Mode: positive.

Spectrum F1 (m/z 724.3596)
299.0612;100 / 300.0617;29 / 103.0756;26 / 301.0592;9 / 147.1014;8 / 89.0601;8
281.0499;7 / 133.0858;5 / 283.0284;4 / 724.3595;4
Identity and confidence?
Reads as siloxane background ion. RT 7.7 min.

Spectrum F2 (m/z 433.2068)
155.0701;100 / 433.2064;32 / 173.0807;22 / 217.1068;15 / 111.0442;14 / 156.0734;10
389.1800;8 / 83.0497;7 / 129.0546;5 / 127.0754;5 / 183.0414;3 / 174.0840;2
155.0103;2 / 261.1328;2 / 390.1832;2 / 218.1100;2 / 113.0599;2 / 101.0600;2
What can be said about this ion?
[M+H]+ of C20H32O10; best candidate, uncertain: 1,4,7,14,17,20-hexaoxacyclohexacosane-8,13,21,26-tetrone, O=C1CCCCC(=O)OCCOCCOC(=O)CCCCC(=O)OCCOCCO1. Likely class: Carboxylic acids and derivatives. RT 7.7 min.
Peaks:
83.0497: C5H7O+
111.0442: C6H7O2+
127.0754: C7H11O2+
129.0546: C6H9O3+
173.0807: C8H13O4+
217.1068: C10H17O5+
389.1800: C18H29O9+ loss of C2H4O
433.2064: C20H33O10+ precursor
Possible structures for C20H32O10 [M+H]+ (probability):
1,4,7,14,17,20-hexaoxacyclohexacosane-8,13,21,26-tetrone, O=C1CCCCC(=O)OCCOCCOC(=O)CCCCC(=O)OCCOCCO1 67%
something else 33%

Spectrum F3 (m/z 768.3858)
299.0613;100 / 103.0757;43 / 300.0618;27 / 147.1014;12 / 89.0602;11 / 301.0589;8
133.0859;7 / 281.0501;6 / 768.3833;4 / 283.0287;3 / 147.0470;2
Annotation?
Reads as siloxane background ion. RT 7.7 min.

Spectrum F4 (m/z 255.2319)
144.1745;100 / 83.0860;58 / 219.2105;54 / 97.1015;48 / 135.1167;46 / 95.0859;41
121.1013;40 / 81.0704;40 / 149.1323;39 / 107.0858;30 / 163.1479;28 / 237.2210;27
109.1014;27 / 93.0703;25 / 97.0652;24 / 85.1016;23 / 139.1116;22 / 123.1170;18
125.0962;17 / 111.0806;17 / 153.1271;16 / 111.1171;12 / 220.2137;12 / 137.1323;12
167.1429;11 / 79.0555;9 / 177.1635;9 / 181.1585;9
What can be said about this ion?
Composition C16H31O2+; not identified further. Likely class: Fatty Acyls. RT 7.7 min.
Peaks:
81.0704: C6H9+ loss of C10H22O2
83.0860: C6H11+ loss of C10H20O2
85.1016: C6H13+ loss of C10H18O2
93.0703: C7H9+ loss of C9H22O2
95.0859: C7H11+ loss of C9H20O2
97.0652: C6H9O+ loss of C10H22O
97.1015: C7H13+ loss of C9H18O2
107.0858: C8H11+ loss of C8H20O2
109.1014: C8H13+ loss of C8H18O2
111.0806: C7H11O+ loss of C9H20O
111.1171: C8H15+ loss of C8H16O2
121.1013: C9H13+ loss of C7H18O2
123.1170: C9H15+ loss of C7H16O2
125.0962: C8H13O+ loss of C8H18O
135.1167: C10H15+ loss of C6H16O2
137.1323: C10H17+ loss of C6H14O2
139.1116: C9H15O+ loss of C7H16O
153.1271: C10H17O+ loss of C6H14O
167.1429: C11H19O+ loss of C5H12O
177.1635: C13H21+ loss of C3H10O2
181.1585: C12H21O+ loss of C4H10O
219.2105: C16H27+ loss of 2 H2O
237.2210: C16H29O+ loss of H2O

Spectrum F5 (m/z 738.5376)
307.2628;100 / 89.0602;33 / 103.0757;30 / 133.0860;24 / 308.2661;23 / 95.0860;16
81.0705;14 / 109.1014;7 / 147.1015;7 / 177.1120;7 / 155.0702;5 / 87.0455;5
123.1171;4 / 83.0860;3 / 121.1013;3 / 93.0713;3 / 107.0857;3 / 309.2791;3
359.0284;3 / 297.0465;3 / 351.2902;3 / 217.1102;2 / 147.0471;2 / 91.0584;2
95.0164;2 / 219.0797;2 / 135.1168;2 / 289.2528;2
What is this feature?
Tentatively CCCCCC=CCC=CCCCCCCCC(=O)OCCOCCOCCOCCOCCOCCOCCOCCOCCOCCO or a related isomer (C38H72O12, [M+NH4]+). RT 7.7 min.
Peaks:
81.0705: C6H9+
89.0602: C4H9O2+
95.0860: C7H11+
103.0757: C5H11O2+
109.1014: C8H13+
133.0860: C6H13O3+
147.1015: C7H15O3+
177.1120: C8H17O4+
307.2628: C20H35O2+
Possible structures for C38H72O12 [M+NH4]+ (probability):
CCCCCC=CCC=CCCCCCCCC(=O)OCCOCCOCCOCCOCCOCCOCCOCCOCCOCCO 68%
something else 32%

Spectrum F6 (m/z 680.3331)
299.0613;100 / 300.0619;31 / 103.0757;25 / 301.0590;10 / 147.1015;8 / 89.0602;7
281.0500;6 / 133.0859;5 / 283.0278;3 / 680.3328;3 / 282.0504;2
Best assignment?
Reads as siloxane background ion. RT 7.7 min.

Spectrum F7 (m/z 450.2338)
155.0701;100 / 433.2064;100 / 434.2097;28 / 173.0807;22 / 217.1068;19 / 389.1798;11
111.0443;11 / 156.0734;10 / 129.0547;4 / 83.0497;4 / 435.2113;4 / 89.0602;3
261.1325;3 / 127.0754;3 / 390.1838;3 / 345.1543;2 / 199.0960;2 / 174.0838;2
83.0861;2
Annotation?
[M+NH4]+ of C20H32O10, probably 1,4,7,14,17,20-hexaoxacyclohexacosane-8,13,21,26-tetrone, O=C1CCCCC(=O)OCCOCCOC(=O)CCCCC(=O)OCCOCCO1. RT 7.8 min.
Peaks:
111.0443: C6H7O2+
173.0807: C8H13O4+
217.1068: C10H17O5+
433.2064: C20H33O10+ loss of NH3
Possible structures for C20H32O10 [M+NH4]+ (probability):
1,4,7,14,17,20-hexaoxacyclohexacosane-8,13,21,26-tetrone, O=C1CCCCC(=O)OCCOCCOC(=O)CCCCC(=O)OCCOCCO1 74%
something else 26%

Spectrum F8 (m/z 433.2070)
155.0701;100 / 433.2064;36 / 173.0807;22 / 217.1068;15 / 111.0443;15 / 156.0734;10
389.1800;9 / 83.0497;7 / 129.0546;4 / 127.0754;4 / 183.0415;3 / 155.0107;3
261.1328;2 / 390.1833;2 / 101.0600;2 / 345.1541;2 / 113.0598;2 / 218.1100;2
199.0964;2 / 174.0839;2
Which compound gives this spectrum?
[M+H]+ of C20H32O10; best candidate, uncertain: 1,4,7,14,17,20-hexaoxacyclohexacosane-8,13,21,26-tetrone, O=C1CCCCC(=O)OCCOCCOC(=O)CCCCC(=O)OCCOCCO1. Likely class: Carboxylic acids and derivatives. RT 7.8 min.
Peaks:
83.0497: C5H7O+
111.0443: C6H7O2+
127.0754: C7H11O2+
129.0546: C6H9O3+
173.0807: C8H13O4+
217.1068: C10H17O5+
389.1800: C18H29O9+ loss of C2H4O
433.2064: C20H33O10+ precursor
Possible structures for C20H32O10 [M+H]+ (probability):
1,4,7,14,17,20-hexaoxacyclohexacosane-8,13,21,26-tetrone, O=C1CCCCC(=O)OCCOCCOC(=O)CCCCC(=O)OCCOCCO1 67%
something else 33%

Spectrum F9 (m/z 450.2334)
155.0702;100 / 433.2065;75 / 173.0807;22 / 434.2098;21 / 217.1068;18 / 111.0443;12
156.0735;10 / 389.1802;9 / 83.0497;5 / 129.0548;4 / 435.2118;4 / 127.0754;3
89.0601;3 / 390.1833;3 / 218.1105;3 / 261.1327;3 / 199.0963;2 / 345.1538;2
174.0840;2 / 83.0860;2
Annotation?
[M+NH4]+ of C20H32O10, probably 1,4,7,14,17,20-hexaoxacyclohexacosane-8,13,21,26-tetrone, O=C1CCCCC(=O)OCCOCCOC(=O)CCCCC(=O)OCCOCCO1. Likely class: Carboxylic acids and derivatives. RT 7.8 min.
Peaks:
83.0497: C5H7O+
111.0443: C6H7O2+
173.0807: C8H13O4+
217.1068: C10H17O5+
389.1802: C18H29O9+ loss of C2H7NO
433.2065: C20H33O10+ loss of NH3
Possible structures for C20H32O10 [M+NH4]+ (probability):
1,4,7,14,17,20-hexaoxacyclohexacosane-8,13,21,26-tetrone, O=C1CCCCC(=O)OCCOCCOC(=O)CCCCC(=O)OCCOCCO1 74%
something else 26%

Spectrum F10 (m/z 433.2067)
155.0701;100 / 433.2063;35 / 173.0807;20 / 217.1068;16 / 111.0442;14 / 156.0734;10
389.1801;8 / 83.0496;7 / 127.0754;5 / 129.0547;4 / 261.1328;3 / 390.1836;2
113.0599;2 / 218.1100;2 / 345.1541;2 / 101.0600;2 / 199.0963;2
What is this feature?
[M+H]+ of C20H32O10; best candidate, uncertain: 1,4,7,14,17,20-hexaoxacyclohexacosane-8,13,21,26-tetrone, O=C1CCCCC(=O)OCCOCCOC(=O)CCCCC(=O)OCCOCCO1. RT 7.9 min.
Peaks:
83.0496: C5H7O+
111.0442: C6H7O2+
127.0754: C7H11O2+
173.0807: C8H13O4+
217.1068: C10H17O5+
389.1801: C18H29O9+ loss of C2H4O
433.2063: C20H33O10+ precursor
Possible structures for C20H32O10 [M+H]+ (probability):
1,4,7,14,17,20-hexaoxacyclohexacosane-8,13,21,26-tetrone, O=C1CCCCC(=O)OCCOCCOC(=O)CCCCC(=O)OCCOCCO1 67%
something else 33%

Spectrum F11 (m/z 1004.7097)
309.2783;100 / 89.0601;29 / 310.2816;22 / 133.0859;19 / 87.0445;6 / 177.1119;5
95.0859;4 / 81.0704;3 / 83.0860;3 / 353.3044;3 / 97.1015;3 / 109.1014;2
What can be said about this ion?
By mass alone: 133.0859 C6H13O3+, 89.0601 C4H9O2+, 87.0445 C4H7O2+. Formula: undetermined. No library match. RT 7.9 min.

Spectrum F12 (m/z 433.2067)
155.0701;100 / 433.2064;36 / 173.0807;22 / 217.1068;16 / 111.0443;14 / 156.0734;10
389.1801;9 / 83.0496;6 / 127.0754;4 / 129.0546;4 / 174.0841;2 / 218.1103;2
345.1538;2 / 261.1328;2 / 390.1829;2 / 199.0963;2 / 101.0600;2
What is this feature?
[M+H]+ of C20H32O10; best candidate, uncertain: 1,4,7,14,17,20-hexaoxacyclohexacosane-8,13,21,26-tetrone, O=C1CCCCC(=O)OCCOCCOC(=O)CCCCC(=O)OCCOCCO1. RT 8.0 min.
Peaks:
83.0496: C5H7O+
111.0443: C6H7O2+
127.0754: C7H11O2+
173.0807: C8H13O4+
217.1068: C10H17O5+
389.1801: C18H29O9+ loss of C2H4O
433.2064: C20H33O10+ precursor
Possible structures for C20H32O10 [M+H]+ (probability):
1,4,7,14,17,20-hexaoxacyclohexacosane-8,13,21,26-tetrone, O=C1CCCCC(=O)OCCOCCOC(=O)CCCCC(=O)OCCOCCO1 67%
something else 33%

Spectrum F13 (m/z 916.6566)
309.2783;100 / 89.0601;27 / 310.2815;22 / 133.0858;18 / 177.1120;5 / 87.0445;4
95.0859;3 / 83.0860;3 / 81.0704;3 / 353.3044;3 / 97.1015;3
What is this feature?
Best ion formula, uncertain: C46H94NO16+. RT 8.0 min.

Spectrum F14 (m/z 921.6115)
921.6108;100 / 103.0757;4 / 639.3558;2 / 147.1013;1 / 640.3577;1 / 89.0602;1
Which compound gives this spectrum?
[M+Na]+ of C46H90O16; probably CCCCCCCCC=CCCCCCCCC(=O)OCCOCCOCCOCCOCCOCCOCCOCCOCCOCCOCCOCCOCCOCCO or a near isomer. This ion alone may not settle the call. RT 8.0 min.
Peaks:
89.0602: C4H9O2+
103.0757: C5H11O2+
147.1013: C7H15O3+
639.3558: C28H56NaO14+
921.6108: C46H90NaO16+ precursor

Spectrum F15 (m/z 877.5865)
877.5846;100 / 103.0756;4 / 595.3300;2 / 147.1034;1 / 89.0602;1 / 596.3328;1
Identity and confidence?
Ion C44H86NaO15+, likely [M+Na]+ of C44H86O15; structure open. This ion alone may not settle the call. RT 8.0 min.
Peaks:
89.0602: C4H9O2+
103.0756: C5H11O2+
595.3300: C26H52NaO13+
877.5846: C44H86NaO15+ precursor

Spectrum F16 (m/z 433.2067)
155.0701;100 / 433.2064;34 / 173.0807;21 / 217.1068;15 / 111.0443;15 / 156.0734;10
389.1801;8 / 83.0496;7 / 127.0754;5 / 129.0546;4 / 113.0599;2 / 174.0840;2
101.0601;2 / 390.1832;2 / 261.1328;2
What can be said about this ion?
[M+H]+ of C20H32O10; best candidate, uncertain: 1,4,7,14,17,20-hexaoxacyclohexacosane-8,13,21,26-tetrone, O=C1CCCCC(=O)OCCOCCOC(=O)CCCCC(=O)OCCOCCO1. Likely class: Carboxylic acids and derivatives. RT 8.1 min.
Peaks:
83.0496: C5H7O+
111.0443: C6H7O2+
127.0754: C7H11O2+
129.0546: C6H9O3+
173.0807: C8H13O4+
217.1068: C10H17O5+
389.1801: C18H29O9+ loss of C2H4O
433.2064: C20H33O10+ precursor
Possible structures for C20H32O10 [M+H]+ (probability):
1,4,7,14,17,20-hexaoxacyclohexacosane-8,13,21,26-tetrone, O=C1CCCCC(=O)OCCOCCOC(=O)CCCCC(=O)OCCOCCO1 67%
something else 33%

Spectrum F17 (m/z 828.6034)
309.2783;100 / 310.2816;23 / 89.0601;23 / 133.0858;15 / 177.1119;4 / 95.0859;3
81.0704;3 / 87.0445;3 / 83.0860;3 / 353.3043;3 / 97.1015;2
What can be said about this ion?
Composition C42H86NO14+; not identified further. RT 8.1 min.

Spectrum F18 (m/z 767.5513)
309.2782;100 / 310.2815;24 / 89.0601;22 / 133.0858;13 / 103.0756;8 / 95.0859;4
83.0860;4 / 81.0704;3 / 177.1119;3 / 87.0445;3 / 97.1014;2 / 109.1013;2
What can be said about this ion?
Best ion formula, uncertain: C40H79O13+. RT 8.1 min.

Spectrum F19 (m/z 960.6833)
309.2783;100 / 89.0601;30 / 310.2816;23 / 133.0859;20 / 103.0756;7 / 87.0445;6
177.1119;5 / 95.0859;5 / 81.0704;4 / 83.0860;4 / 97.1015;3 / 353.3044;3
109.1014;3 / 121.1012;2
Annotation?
By mass alone: 133.0859 C6H13O3+, 103.0756 C5H11O2+, 89.0601 C4H9O2+, 87.0445 C4H7O2+. Formula: undetermined. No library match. RT 8.1 min.

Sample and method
Source: Homo sapiens
Acquired on: Q Exactive
Preparation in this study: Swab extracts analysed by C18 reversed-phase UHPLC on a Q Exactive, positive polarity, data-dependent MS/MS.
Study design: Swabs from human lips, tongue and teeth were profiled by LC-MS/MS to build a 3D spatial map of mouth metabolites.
Method: C18 RP-UHPLC, Q Exactive, positive mode
Material: mouth swab
Data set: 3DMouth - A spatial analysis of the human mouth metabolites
